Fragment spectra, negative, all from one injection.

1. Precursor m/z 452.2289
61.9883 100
Best ion formula, uncertain: C23H34NO8-. Estimated probability 0.89. CE 27.5.

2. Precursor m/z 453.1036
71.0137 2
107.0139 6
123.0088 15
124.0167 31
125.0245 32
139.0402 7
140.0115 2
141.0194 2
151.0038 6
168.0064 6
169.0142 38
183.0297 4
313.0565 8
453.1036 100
[M-H]- of C20H22O12; a weak lead is COc1cc(O)cc(OC2OC(COC(=O)c3cc(O)c(O)c(O)c3)C(O)C(O)C2O)c1 or something close to it. Likely class: Organooxygen compounds. Estimated probability 0.52. CE 27.5.
Annotated peaks: 453.1036: C20H21O12- precursor; 313.0565: C13H13O9- loss of C7H8O3; 183.0297: C8H7O5-; 169.0142: C7H5O5-; 168.0064: C7H4O5-•; 141.0194: C6H5O4-; 139.0402: C7H7O3-; 125.0245: C6H5O3-; 124.0167: C6H4O3-•; 71.0137: C3H3O2-

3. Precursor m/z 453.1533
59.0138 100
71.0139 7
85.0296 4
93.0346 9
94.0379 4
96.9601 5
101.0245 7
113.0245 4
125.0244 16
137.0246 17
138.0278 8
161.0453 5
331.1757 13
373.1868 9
Candidate ion formulas, none certain: C18H30O11P- 0.88. Assuming C18H30O11P-: fragment formulas: 373.1868 C18H29O8-, 331.1757 C16H27O7-, 161.0453 C6H9O5-, 137.0246 C7H5O3-, 125.0244 C6H5O3-, 113.0245 C5H5O3-, 101.0245 C4H5O3-, 93.0346 C6H5O-, 85.0296 C4H5O2-, 71.0139 C3H3O2-, 59.0138 C2H3O2-. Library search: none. CE 27.5.

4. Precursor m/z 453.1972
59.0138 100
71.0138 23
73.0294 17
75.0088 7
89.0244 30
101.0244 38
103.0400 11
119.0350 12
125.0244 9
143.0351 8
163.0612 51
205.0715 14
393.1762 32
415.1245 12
Likely formula C17H30O10 ([M+CH3COO]-, ion C19H33O12-). Estimated probability 0.74. CE 27.5.
Ranked candidates for C17H30O10 [M+CH3COO]-: 0.11 C=C(C)CCOC1OC(COC2OC(C)C(O)C(O)C2O)C(O)C(O)C1O (in silico); 0.08 C=CC(C)(C)OC1OC(COC2OC(C)C(O)C(O)C2O)C(O)C(O)C1O; 0.81 not listed
Annotated peaks: 393.1762: C17H29O10- loss of C2H4O2; 205.0715: C8H13O6-; 163.0612: C6H11O5-; 143.0351: C6H7O4-; 125.0244: C6H5O3-; 119.0350: C4H7O4-; 103.0400: C4H7O3-; 101.0244: C4H5O3-; 89.0244: C3H5O3-; 75.0088: C2H3O3-; 73.0294: C3H5O2-; 71.0138: C3H3O2-; 59.0138: C2H3O2-

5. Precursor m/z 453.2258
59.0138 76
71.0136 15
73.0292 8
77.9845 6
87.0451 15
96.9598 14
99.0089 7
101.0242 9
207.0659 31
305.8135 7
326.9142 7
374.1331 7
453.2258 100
Fragments with one fitting formula: 101.0242 C4H5O3-, 99.0089 C4H3O3-, 87.0451 C4H7O2-, 73.0292 C3H5O2-, 71.0136 C3H3O2-, 59.0138 C2H3O2-. No formula scored well. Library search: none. CE 27.5.

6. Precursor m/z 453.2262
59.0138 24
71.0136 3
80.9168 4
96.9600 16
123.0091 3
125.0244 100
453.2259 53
Fragments with one fitting formula: 125.0244 C6H5O3-, 59.0138 C2H3O2-. No formula scored well. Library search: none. CE 27.5.

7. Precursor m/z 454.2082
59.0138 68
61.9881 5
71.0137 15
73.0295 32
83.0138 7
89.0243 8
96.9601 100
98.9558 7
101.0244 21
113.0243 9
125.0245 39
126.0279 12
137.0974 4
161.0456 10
Fragments with one fitting formula: 161.0456 C6H9O5-, 125.0245 C6H5O3-, 113.0243 C5H5O3-, 101.0244 C4H5O3-, 89.0243 C3H5O3-, 83.0138 C4H3O2-, 73.0295 C3H5O2-, 71.0137 C3H3O2-, 59.0138 C2H3O2-. No formula scored well. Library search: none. CE 27.5.

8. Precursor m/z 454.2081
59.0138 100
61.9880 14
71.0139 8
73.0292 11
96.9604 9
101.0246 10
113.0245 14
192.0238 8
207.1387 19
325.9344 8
Candidate ion formulas, none certain: C22H32NO9- 0.87. Assuming C22H32NO9-: peaks explained: 207.1387 C13H19O2-, 113.0245 C5H5O3-, 101.0246 C4H5O3-, 73.0292 C3H5O2-, 71.0139 C3H3O2-, 59.0138 C2H3O2-. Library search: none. CE 27.5.

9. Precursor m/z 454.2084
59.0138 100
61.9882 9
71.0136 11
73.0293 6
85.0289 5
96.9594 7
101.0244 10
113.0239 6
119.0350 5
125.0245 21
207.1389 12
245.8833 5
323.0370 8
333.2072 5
Candidate ion formulas, none certain: C22H32NO9- 0.88. Top candidate: [M-H]- of C22H33NO9. Assuming C22H32NO9-: main product ions: 333.2072 C20H29O4-, 207.1389 C13H19O2-, 125.0245 C6H5O3-, 119.0350 C4H7O4-, 113.0239 C5H5O3-, 101.0244 C4H5O3-, 85.0289 C4H5O2-, 73.0293 C3H5O2-, 71.0136 C3H3O2-, 59.0138 C2H3O2-. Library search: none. CE 27.5.

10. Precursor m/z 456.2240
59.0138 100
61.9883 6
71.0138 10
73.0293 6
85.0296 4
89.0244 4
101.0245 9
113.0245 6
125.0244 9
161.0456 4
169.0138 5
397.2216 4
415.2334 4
Best ion formula, uncertain: C22H34NO9-. Estimated probability 0.76. CE 27.5.
Annotated peaks: 169.0138: C7H5O5-; 125.0244: C6H5O3-; 113.0245: C5H5O3-; 101.0245: C4H5O3-; 85.0296: C4H5O2-; 73.0293: C3H5O2-; 71.0138: C3H3O2-; 59.0138: C2H3O2-

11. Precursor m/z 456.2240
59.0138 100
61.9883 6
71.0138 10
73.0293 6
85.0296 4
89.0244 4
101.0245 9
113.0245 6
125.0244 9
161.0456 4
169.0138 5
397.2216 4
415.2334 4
Best ion formula, uncertain: C22H34NO9-. Estimated probability 0.76. CE 27.5.
Annotated peaks: 169.0138: C7H5O5-; 125.0244: C6H5O3-; 113.0245: C5H5O3-; 101.0245: C4H5O3-; 85.0296: C4H5O2-; 73.0293: C3H5O2-; 71.0138: C3H3O2-; 59.0138: C2H3O2-

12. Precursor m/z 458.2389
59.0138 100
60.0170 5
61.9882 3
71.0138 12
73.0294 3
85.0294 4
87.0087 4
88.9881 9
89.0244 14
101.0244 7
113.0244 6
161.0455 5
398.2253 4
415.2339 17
Losses from the precursor: HNCO to 415.2339. Candidate ion formulas, none certain: C22H36NO9- 0.74. Assuming C22H36NO9-: main product ions: 415.2339 C21H35O8-, 161.0455 C6H9O5-, 113.0244 C5H5O3-, 101.0244 C4H5O3-, 89.0244 C3H5O3-, 88.9881 C2HO4-, 87.0087 C3H3O3-, 71.0138 C3H3O2-, 59.0138 C2H3O2-. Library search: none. CE 27.5.

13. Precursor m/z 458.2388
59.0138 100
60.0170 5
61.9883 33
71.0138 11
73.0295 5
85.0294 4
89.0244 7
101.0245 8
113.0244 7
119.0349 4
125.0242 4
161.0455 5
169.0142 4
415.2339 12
Best ion formula, uncertain: C22H36NO9-. Estimated probability 0.75. CE 27.5.
Annotated peaks: 415.2339: C21H35O8- loss of HNCO; 161.0455: C6H9O5-; 125.0242: C6H5O3-; 113.0244: C5H5O3-; 101.0245: C4H5O3-; 89.0244: C3H5O3-; 85.0294: C4H5O2-; 73.0295: C3H5O2-; 71.0138: C3H3O2-; 59.0138: C2H3O2-

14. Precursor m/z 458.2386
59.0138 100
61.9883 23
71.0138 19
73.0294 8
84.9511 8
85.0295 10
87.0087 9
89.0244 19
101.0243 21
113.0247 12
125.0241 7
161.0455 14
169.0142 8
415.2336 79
Best ion formula, uncertain: C22H36NO9-. Estimated probability 0.75. CE 27.5.
Annotated peaks: 415.2336: C21H35O8- loss of HNCO; 169.0142: C7H5O5-; 161.0455: C6H9O5-; 125.0241: C6H5O3-; 113.0247: C5H5O3-; 101.0243: C4H5O3-; 89.0244: C3H5O3-; 87.0087: C3H3O3-; 85.0295: C4H5O2-; 73.0294: C3H5O2-; 71.0138: C3H3O2-; 59.0138: C2H3O2-

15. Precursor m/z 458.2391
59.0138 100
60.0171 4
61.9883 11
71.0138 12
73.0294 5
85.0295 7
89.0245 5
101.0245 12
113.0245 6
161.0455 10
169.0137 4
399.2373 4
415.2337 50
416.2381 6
Best ion formula, uncertain: C22H36NO9-. Estimated probability 0.75. CE 27.5.
Annotated peaks: 415.2337: C21H35O8- loss of HNCO; 169.0137: C7H5O5-; 161.0455: C6H9O5-; 113.0245: C5H5O3-; 101.0245: C4H5O3-; 89.0245: C3H5O3-; 85.0295: C4H5O2-; 73.0294: C3H5O2-; 71.0138: C3H3O2-; 59.0138: C2H3O2-

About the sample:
Study organism: Ardisia japonica
Mass spectrometer: Q Exactive
Study: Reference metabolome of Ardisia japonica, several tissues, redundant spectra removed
